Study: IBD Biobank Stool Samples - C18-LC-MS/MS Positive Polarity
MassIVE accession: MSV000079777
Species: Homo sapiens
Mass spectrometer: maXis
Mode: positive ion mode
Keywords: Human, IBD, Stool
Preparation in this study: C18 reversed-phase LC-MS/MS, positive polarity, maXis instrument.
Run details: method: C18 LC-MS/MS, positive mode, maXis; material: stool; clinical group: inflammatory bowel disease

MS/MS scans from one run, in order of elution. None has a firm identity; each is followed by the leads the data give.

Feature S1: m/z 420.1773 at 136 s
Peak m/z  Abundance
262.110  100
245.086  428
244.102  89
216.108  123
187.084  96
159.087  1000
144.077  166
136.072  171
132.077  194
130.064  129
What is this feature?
Fragments with one fitting formula: 130.064 C9H8N+. No formula scored well. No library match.

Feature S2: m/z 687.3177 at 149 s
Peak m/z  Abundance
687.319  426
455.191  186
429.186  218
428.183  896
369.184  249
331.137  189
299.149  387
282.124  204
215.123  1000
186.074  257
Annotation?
No formula scored well. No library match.

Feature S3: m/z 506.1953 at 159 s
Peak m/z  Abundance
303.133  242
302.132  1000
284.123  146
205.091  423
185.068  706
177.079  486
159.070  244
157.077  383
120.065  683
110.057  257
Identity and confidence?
Fragments with one fitting formula: 120.065 C4H10NO3+. No formula scored well. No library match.

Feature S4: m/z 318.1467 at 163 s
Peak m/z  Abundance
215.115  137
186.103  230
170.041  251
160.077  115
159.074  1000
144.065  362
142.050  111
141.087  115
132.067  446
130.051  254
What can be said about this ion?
Losses from the precursor: C5H8O4 to 186.103. Fragments with one fitting formula: 144.065 C6H10NO3+. Tentative formulas, best first: C13H24N3O4S+, score 0.18. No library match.

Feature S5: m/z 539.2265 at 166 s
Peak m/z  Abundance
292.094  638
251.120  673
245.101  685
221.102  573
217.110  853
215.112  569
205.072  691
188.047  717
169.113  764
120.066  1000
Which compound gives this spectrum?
No formula scored well. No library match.

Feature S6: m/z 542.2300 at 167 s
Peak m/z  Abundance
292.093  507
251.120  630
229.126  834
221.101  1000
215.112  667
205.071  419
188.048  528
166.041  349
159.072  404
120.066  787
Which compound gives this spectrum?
No formula scored well. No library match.

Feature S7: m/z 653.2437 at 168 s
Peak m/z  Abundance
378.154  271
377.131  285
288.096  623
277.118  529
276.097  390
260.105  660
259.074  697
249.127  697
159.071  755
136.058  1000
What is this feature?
No formula scored well. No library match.

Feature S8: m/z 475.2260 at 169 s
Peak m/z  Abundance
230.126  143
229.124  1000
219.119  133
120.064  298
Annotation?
Fragments with one fitting formula: 120.064 C4H10NO3+. Tentative formulas, best first: C25H35N2O5S+, score 0.13. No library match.
